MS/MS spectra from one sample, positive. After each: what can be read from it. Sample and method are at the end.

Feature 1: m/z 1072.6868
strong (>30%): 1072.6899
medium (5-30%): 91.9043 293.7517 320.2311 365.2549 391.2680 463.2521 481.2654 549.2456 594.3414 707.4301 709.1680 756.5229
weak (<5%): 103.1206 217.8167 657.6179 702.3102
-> C54H95N7NaO13+; most likely C54H95N7O13 as [M+Na]+. No structure assigned. (p = 0.88). Observed at 350 s.
Chance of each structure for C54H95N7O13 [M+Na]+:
  Surfactin D, CC(C)CCCCCCCCCCC1CC(=O)NC(CCC(=O)O)C(=O)NC(CC(C)C)C(=O)NC(CC(C)C)C(=O)NC(C(C)C)C(=O)NC(CC(=O)O)C(=O)NC(CC(C)C)C(=O)NC(CC(C)C)C(=O)O1 7%
  CCC(C)CCCCCCCCC1CC(=O)NC(CCC(=O)OC)C(=O)NC(CC(C)C)C(=O)NC(CC(C)C)C(=O)NC(C(C)C)C(=O)NC(CC(=O)O)C(=O)NC(CC(C)C)C(=O)NC(CC(C)C)C(=O)O1 5%
  none of these 88%

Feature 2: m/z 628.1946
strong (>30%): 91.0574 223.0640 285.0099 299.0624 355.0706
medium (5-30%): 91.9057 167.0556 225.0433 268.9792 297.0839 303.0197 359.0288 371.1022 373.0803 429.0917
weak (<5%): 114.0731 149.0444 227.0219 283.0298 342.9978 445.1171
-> Reads as siloxane background ion. (p = 0.95). Observed at 351 s.

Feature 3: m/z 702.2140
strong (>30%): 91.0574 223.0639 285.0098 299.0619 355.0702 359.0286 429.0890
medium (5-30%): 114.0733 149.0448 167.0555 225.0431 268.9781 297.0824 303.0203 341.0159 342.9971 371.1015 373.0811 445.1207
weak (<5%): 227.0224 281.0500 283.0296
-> Reads as siloxane background ion. (p = 0.95). Observed at 361 s.

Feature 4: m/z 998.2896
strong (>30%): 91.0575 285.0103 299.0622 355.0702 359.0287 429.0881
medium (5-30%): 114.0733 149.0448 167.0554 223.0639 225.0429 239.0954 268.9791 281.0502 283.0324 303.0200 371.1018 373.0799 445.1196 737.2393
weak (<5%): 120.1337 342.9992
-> Reads as siloxane background ion. (p = 0.95). Observed at 362 s.

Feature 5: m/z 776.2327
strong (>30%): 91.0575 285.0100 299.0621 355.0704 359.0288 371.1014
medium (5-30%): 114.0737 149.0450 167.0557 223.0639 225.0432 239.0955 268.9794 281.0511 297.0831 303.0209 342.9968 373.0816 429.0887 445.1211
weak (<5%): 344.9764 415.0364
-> Reads as siloxane background ion. (p = 0.95). Observed at 375 s.

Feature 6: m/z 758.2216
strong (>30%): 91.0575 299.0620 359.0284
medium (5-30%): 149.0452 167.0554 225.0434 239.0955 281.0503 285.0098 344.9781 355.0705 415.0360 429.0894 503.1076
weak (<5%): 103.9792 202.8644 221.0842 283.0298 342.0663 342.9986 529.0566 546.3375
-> Reads as siloxane background ion. (p = 0.95). Observed at 380 s.

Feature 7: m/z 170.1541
strong (>30%): 128.1434 [C8H18N+ (C2H2O lost)] 170.1541 [precursor]
medium (5-30%): 111.1169 [C8H15+ (C2H5NO lost)]
-> C10H20NO+; most likely C10H19NO as [M+H]+. No structure assigned. (p = 0.92). Observed at 381 s.

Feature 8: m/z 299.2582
strong (>30%): 299.2583 [precursor]
medium (5-30%): 81.0700 [C6H9+] 83.0859 [C6H11+] 85.1014 [C6H13+] 95.0857 [C7H11+] 97.1013 [C7H13+] 109.1013 [C8H13+] 111.1167 [C8H15+] 137.1335 [C10H17+]
weak (<5%): 148.0836 191.2459
-> Tentatively the lipid MG 15:0 (C18H36O4, [M+H-H2O]+). (p = 0.61). Observed at 385 s.

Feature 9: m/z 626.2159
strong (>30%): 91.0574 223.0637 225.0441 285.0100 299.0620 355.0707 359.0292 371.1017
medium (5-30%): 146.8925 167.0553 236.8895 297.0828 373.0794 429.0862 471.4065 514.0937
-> Reads as siloxane background ion. (p = 0.95). Observed at 387 s.

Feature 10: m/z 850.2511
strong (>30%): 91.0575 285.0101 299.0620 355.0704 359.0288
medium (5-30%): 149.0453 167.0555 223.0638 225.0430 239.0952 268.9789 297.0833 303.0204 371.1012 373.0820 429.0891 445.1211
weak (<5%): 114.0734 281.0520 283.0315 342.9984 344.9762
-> Reads as siloxane background ion. (p = 0.95). Observed at 395 s.

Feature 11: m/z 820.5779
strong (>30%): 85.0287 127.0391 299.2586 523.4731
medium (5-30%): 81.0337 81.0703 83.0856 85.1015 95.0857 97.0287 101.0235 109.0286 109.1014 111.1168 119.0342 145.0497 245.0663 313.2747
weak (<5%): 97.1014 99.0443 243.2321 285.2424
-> By mass alone: 127.0391 C6H7O3+, 119.0342 C4H7O4+, 111.1168 C8H15+, 109.1014 C8H13+, 109.0286 C6H5O2+, 101.0235 C4H5O3+, 97.0287 C5H5O2+, 95.0857 C7H11+, 85.1015 C6H13+, 85.0287 C4H5O2+, 83.0856 C6H11+, 81.0703 C6H9+, 81.0337 C5H5O+. Formula: undetermined. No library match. Observed at 398 s.

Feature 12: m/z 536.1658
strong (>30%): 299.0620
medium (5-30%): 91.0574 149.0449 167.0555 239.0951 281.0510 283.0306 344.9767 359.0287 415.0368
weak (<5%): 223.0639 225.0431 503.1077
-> Reads as siloxane background ion. (p = 0.95). Observed at 403 s.

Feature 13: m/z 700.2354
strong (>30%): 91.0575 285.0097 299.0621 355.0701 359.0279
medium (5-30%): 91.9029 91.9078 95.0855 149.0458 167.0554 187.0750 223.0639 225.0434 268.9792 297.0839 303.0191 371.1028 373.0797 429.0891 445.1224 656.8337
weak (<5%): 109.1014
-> Reads as siloxane background ion. (p = 0.95). Observed at 416 s.

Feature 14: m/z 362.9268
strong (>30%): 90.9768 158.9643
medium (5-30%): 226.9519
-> Reads as inorganic or metal-containing ion. (p = 0.80). Observed at 420 s.

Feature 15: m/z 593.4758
strong (>30%): 593.4758 [precursor]
medium (5-30%): 285.2424 [C17H33O3+] 295.2248 [C16H32NaO3+] 299.2584 [C18H35O3+]
weak (<5%): 81.0702 [C6H9+] 83.0857 [C6H11+] 85.1013 [C6H13+] 95.0858 [C7H11+] 97.1013 [C7H13+] 109.1013 [C8H13+] 111.1170 [C8H15+] 117.0549 [C5H9O3+] 123.1170 [C9H15+] 243.2316 [C15H31O2+] 299.2241 307.2227 309.2407 [C17H34NaO3+] 309.3271 310.3110 321.2415
-> Best ion formula, uncertain: C34H66NaO6+. (p = 0.66). Observed at 424 s.

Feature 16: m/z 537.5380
strong (>30%): 281.2953 [C18H37N2+] 282.2794 [C18H36NO+]
medium (5-30%): 299.3059 [C18H39N2O+] 537.5399 [precursor]
-> Likely N-[2-(hexadecanoylamino)ethyl]hexadecanamide, CCCCCCCCCCCCCCCC(=O)NCCNC(=O)CCCCCCCCCCCCCCC or a close isomer (C34H68N2O2, [M+H]+). Likely class: Fatty Acyls. (p = 0.73). Observed at 428 s.
Chance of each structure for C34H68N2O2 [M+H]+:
  N-[2-(hexadecanoylamino)ethyl]hexadecanamide, CCCCCCCCCCCCCCCC(=O)NCCNC(=O)CCCCCCCCCCCCCCC 73%
  2-hexyl-N-[2-(2-hexyldecanoylamino)ethyl]decanamide, CCCCCCCCC(CCCCCC)C(=O)NCCNC(=O)C(CCCCCC)CCCCCCCC 4%
  none of these 23%

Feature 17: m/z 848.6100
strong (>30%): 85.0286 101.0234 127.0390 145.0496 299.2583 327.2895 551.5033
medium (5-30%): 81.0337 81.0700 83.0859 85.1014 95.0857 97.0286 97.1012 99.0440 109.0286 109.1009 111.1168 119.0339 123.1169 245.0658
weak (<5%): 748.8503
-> By mass alone: 127.0390 C6H7O3+, 123.1169 C9H15+, 111.1168 C8H15+, 109.1009 C8H13+, 109.0286 C6H5O2+, 101.0234 C4H5O3+, 99.0440 C5H7O2+, 97.1012 C7H13+, 97.0286 C5H5O2+, 95.0857 C7H11+, 85.1014 C6H13+, 85.0286 C4H5O2+, 83.0859 C6H11+, 81.0700 C6H9+, 81.0337 C5H5O+. Formula: undetermined. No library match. Observed at 428 s.

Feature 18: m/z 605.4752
strong (>30%): 307.2245 [C17H32NaO3+] 605.4749 [precursor]
medium (5-30%): 95.0861 [C7H11+] 299.2583 [C18H35O3+]
weak (<5%): 81.0701 [C6H9+] 83.0858 [C6H11+] 85.1014 [C6H13+] 91.9028 95.0911 97.1005 109.1014 [C8H13+] 123.1166 [C9H15+] 161.9248 216.9720 232.8611 243.2337 263.2355 [C16H32NaO+] 321.2396 [C18H34NaO3+] 486.5196 526.4800 530.3933 603.1577
-> Best ion formula, uncertain: C35H66NaO6+. Observed at 431 s.

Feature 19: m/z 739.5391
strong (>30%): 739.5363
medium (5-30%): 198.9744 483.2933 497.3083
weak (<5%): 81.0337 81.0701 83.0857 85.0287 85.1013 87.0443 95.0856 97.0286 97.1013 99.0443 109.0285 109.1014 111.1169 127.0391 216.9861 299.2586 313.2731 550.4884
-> By mass alone: 127.0391 C6H7O3+, 111.1169 C8H15+, 109.1014 C8H13+, 109.0285 C6H5O2+, 99.0443 C5H7O2+, 97.1013 C7H13+, 97.0286 C5H5O2+, 95.0856 C7H11+, 87.0443 C4H7O2+, 85.1013 C6H13+, 85.0287 C4H5O2+, 83.0857 C6H11+, 81.0701 C6H9+, 81.0337 C5H5O+. Formula: undetermined. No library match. Observed at 432 s.

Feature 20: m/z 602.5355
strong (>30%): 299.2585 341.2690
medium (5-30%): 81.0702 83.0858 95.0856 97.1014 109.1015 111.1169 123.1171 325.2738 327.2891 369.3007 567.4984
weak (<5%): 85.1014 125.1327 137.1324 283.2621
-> C35H72NO6+; most likely C35H68O6 as [M+NH4]+. No structure assigned. Much of the strong signal is not assigned to this ion. Observed at 436 s.

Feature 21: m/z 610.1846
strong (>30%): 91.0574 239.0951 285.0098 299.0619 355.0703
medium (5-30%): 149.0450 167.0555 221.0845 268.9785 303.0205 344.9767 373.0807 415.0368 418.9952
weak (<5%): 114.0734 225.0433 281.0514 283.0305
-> Reads as siloxane background ion. (p = 0.95). Observed at 437 s.

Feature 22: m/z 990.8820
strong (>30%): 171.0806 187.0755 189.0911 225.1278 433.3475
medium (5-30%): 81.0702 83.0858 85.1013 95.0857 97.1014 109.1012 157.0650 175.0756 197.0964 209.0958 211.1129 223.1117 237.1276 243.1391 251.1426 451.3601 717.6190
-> By mass alone: 109.1012 C8H13+, 97.1014 C7H13+, 95.0857 C7H11+, 85.1013 C6H13+, 83.0858 C6H11+, 81.0702 C6H9+. Formula: undetermined. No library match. Observed at 440 s.

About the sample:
Sample origin: Bacillus subtilis
MS platform: Q Exactive
Data set: Bacillus-Fungus interaction IV
